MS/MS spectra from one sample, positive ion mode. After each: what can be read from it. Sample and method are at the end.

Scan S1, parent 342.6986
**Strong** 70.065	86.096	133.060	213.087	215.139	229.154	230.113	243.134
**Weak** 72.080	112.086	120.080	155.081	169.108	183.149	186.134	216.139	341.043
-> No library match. No confident formula. By mass alone: 120.080 C8H10N+, 112.086 C5H10N3+, 86.096 C5H12N+, 72.080 C4H10N+, 70.065 C4H8N+. Retention 4.6 min.

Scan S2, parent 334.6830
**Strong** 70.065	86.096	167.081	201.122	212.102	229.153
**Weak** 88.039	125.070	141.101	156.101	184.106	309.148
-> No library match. No confident formula. By mass alone: 125.070 C6H9N2O+, 88.039 C3H6NO2+, 86.096 C5H12N+, 70.065 C4H8N+. Retention 4.9 min.

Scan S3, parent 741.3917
**Strong** 155.081 [C7H11N2O2+]	183.148 [C10H19N2O+]	230.113 [C9H16N3O4+]	337.222	365.218	484.291	741.392 [precursor]
**Weak** 70.065 [C4H8N+]	120.080 [C8H10N+]	127.086 [C6H11N2O+]	188.143 [C13H18N+]	211.143 [C11H19N2O2+]	213.086 [C9H13N2O4+]	217.133 [C13H17N2O+]	240.170 [C12H22N3O2+]	245.128 [C14H17N2O2+]	252.134 [C12H18N3O3+]	268.165 [C13H22N3O3+]	284.139 [C16H18N3O2+]	285.195 [C18H25N2O+]	302.149 [C16H20N3O3+]	371.208	399.202	512.286 [C27H38N5O5+]	594.325
-> C36H53N8O9+; most likely C36H52N8O9 as [M+H]+. No structure assigned. Confidence 0.87. Retention 4.9 min.
Chance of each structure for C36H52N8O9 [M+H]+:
- CCC(C)C(NC(=O)C1CCCN1C(=O)CNC(=O)C1CCCN1C(=O)C(N)Cc1ccccc1)C(=O)N1CCCC1C(=O)NC(CC(N)=O)C(=O)O: 47%
- other: 53%

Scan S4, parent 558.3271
**Strong** 70.065 [C4H8N+]	263.139 [C14H19N2O3+]	360.192 [C19H26N3O4+ (C10H18N2O2 lost)]
**Weak** 126.055 [C6H8NO2+]	171.149 [C9H19N2O+]	558.328 [precursor]
-> [M+H]+ of C29H43N5O6; probably CC(C)C(N)C(=O)NC(C(=O)N1CCCC1C(=O)N1CCCC1C(=O)NC(Cc1ccccc1)C(=O)O)C(C)C or a near isomer. Class: Polypeptides. Confidence 0.78. Retention 4.6 min.
Chance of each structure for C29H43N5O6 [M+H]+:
- CC(C)C(N)C(=O)NC(C(=O)N1CCCC1C(=O)N1CCCC1C(=O)NC(Cc1ccccc1)C(=O)O)C(C)C: 78%
- other: 22%

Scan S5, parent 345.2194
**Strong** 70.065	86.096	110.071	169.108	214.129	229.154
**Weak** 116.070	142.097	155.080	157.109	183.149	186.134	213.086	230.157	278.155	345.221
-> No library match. Tentative formulas, best first: C17H33N2O3S+ (61% of fragment height). If right, neutral C17H32N2O3S, [M+H]+. If C17H33N2O3S+: assigned ions: 278.155 C16H24NOS+, 229.154 C11H21N2O3+, 183.149 C10H19N2O+, 155.080 C7H11N2O2+, 116.070 C5H10NO2+, 86.096 C5H12N+, 70.065 C4H8N+. Retention 4.6 min.

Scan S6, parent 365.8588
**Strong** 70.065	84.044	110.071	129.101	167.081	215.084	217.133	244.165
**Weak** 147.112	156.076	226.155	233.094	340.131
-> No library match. No confident formula. By mass alone: 156.076 C6H10N3O2+, 147.112 C6H15N2O2+, 110.071 C5H8N3+, 84.044 C4H6NO+, 70.065 C4H8N+. Retention 4.9 min.

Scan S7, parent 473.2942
**Strong** 70.065 [C4H8N+]	86.096 [C5H12N+]	215.138 [C10H19N2O3+]	229.153 [C11H21N2O3+]	231.169 [C11H23N2O3+]	243.133 [C11H19N2O4+]	356.217 [C17H30N3O5+ (C5H11NO2 lost)]	473.287
**Weak** 102.055 [C4H8NO2+]	110.072 [C5H8N3+]	116.070 [C5H10NO2+]	120.080 [C8H10N+]	183.149 [C10H19N2O+]	217.132 [C13H17N2O+]	245.129 [C14H17N2O2+]
-> C22H41N4O7+; most likely C22H40N4O7 as [M+H]+. No structure assigned. Confidence 0.73. Retention 4.7 min.

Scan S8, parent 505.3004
**Strong** 70.064 [C4H8N+]	136.075 [C8H10NO+]	229.154 [C11H21N2O3+]
**Weak** 86.096 [C5H12N+]	230.157	249.159 [C14H21N2O2+]
-> [M+H]+ of C26H40N4O6; a weak lead is CCC(C)C(NC(=O)C1CCCN1C(=O)C(NC(=O)C(N)Cc1ccc(O)cc1)C(C)CC)C(=O)O or something close to it. Confidence 0.53. Retention 4.8 min.

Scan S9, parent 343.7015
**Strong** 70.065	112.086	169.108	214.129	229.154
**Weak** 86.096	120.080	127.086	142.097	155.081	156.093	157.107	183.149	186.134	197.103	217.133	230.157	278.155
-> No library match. No confident formula. By mass alone: 120.080 C8H10N+, 112.086 C5H10N3+, 70.065 C4H8N+. Retention 4.7 min.

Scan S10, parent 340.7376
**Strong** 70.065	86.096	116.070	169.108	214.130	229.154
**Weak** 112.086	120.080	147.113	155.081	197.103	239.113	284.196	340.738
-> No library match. No confident formula. By mass alone: 120.080 C8H10N+, 116.070 C5H10NO2+, 112.086 C5H10N3+, 86.096 C5H12N+, 70.065 C4H8N+. Retention 4.7 min.

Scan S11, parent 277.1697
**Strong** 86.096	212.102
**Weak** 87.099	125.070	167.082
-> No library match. Tentative formulas, best first: C19H21N2+ (41% of fragment height). By mass alone: 86.096 C5H12N+. Retention 4.5 min.

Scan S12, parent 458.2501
**Strong** 70.065 [C4H8N+]	86.096 [C5H12N+]	112.087 [C5H10N3+]	116.070 [C5H10NO2+]	136.075 [C8H10NO+]	155.081 [C7H11N2O2+]	169.108 [C7H13N4O+]	197.128 [C10H17N2O2+]	263.138 [C14H19N2O3+ (C8H13N5O lost)]	430.258	458.251 [precursor]
**Weak** 98.060 [C5H8NO+]	127.086 [C6H11N2O+]	211.145	217.133 [C13H17N2O+]	329.700	456.220
-> C22H32N7O4+; most likely C22H31N7O4 as [M+H]+. No structure assigned. Class: Carboxylic acids and derivatives. Confidence 0.84. Retention 4.8 min.
Chance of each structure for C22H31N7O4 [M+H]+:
- N=C(N)NCCCC1NC(=O)C(Cc2ccccc2)NC(=O)C2CCCN2C(=O)CNC1=O (in silico): 7%
- N=C(N)NCCCC1NC(=O)CNC(=O)C(Cc2ccccc2)NC(=O)C2CCCN2C1=O (in silico): 3%
- other: 90%

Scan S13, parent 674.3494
**Strong** 70.065 [C4H8N+]	120.080 [C8H10N+]	217.133 [C13H17N2O+]	226.118 [C10H16N3O3+]	527.282 [C23H39N6O8+ (C9H9NO lost)]	674.351 [precursor]
**Weak** 101.071 [C4H9N2O+]	115.086 [C5H11N2O+]	126.054 [C6H8NO2+]	167.118 [C9H15N2O+]	195.113	198.123 [C9H16N3O2+]	211.145	229.155 [C11H21N2O3+]	237.135 [C11H17N4O2+]	245.128 [C14H17N2O2+]	313.151	323.171 [C15H23N4O4+]	333.177	410.204	428.214	430.230
-> [M+H]+ of C32H47N7O9; probably CC(C)C(NC(=O)C(CO)NC(=O)C(CCC(N)=O)NC(=O)C1CCCN1C(=O)C1CCCN1C(=O)C(N)Cc1ccccc1)C(=O)O or a near isomer. Class: Polypeptides. Confidence 0.76. Retention 4.8 min.
Chance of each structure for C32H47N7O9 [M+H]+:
- CC(C)C(NC(=O)C(CO)NC(=O)C(CCC(N)=O)NC(=O)C1CCCN1C(=O)C1CCCN1C(=O)C(N)Cc1ccccc1)C(=O)O: 76%
- other: 24%

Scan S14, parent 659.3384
**Strong** 70.065 [C4H8N+]	217.133 [C13H17N2O+]	245.113 [C10H17N2O5+]	489.233 [C24H33N4O7+ (C8H14N2O2 lost)]	659.339 [precursor]
**Weak** 169.097 [C8H13N2O2+]	171.112 [C8H15N2O2+]	246.116	268.165 [C13H22N3O3+]	415.232
-> [M+H]+ of C32H46N6O9; probably CC(NC(=O)C(N)C(C)C)C(=O)N1CCCC1C(=O)NC(Cc1ccccc1)C(=O)N1CCCC1C(=O)NC(CCC(=O)O)C(=O)O or a near isomer. Class: Carboxylic acids and derivatives. Confidence 0.78. Retention 4.5 min.
Chance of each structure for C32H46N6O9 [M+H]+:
- CC(NC(=O)C(N)C(C)C)C(=O)N1CCCC1C(=O)NC(Cc1ccccc1)C(=O)N1CCCC1C(=O)NC(CCC(=O)O)C(=O)O: 78%
- other: 22%

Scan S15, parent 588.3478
**Strong** 70.065 [C4H8N+]	116.070 [C5H10NO2+]	122.071 [C6H8N3+]	169.133 [C9H17N2O+]	181.097 [C9H13N2O2+]	183.149 [C10H19N2O+]	197.128 [C10H17N2O2+]	211.145	229.155 [C11H21N2O3+]	235.155 [C12H19N4O+]	263.147	326.208
**Weak** 86.096 [C5H12N+]	127.086 [C6H11N2O+]	166.086 [C9H12NO2+]	217.133 [C13H17N2O+]	286.176	392.185	473.287
-> C29H46N7O6+; most likely C29H45N7O6 as [M+H]+. No structure assigned. Confidence 0.70. Retention 4.6 min.

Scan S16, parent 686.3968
**Strong** 197.102 [C8H13N4O2+]	229.154 [C11H21N2O3+]	686.396
**Weak** 70.065 [C4H8N+]	86.096 [C5H12N+]	112.086 [C5H10N3+]	127.086 [C6H11N2O+]	140.081 [C6H10N3O+]	155.080 [C7H11N2O2+]	157.107 [C6H13N4O+]	169.107 [C7H13N4O+]	183.149 [C10H19N2O+]	186.134 [C7H16N5O+]	214.129 [C8H16N5O2+]	215.137	217.132 [C13H17N2O+]	243.133 [C11H19N2O4+]	245.128 [C14H17N2O2+]	252.133 [C12H18N3O3+]	274.154 [C15H20N3O2+]	302.149 [C16H20N3O3+]	371.206	376.221	399.201 [C21H27N4O4+]	413.229	430.255	441.224 [C22H29N6O4+]	458.250 [C22H32N7O4+]	556.287 [C27H38N7O6+ (C6H14N2O lost)]	573.313 [C27H41N8O6+ (C6H11NO lost)]	669.371 [C33H49N8O7+ (NH3 lost)]	684.392
-> [M+H]+ of C33H51N9O7; a weak lead is CCC(C)C(NC(=O)C1CCCN1C(=O)C(Cc1ccccc1)NC(=O)C1CCCN1C(=O)CNC(=O)C(N)CCCNC(=N)N)C(=O)O or something close to it. Class: Polypeptides. Confidence 0.69. Retention 4.7 min.
Chance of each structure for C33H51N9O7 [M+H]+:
- CCC(C)C(NC(=O)C1CCCN1C(=O)C(Cc1ccccc1)NC(=O)C1CCCN1C(=O)CNC(=O)C(N)CCCNC(=N)N)C(=O)O: 69%
- other: 31%

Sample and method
Organism or sample type: Burkholderia ambifaria
MS platform: impact II
Sample: time: 24 h; extract: solid-phase extraction; strain: HI4274; medium: LB
Dataset: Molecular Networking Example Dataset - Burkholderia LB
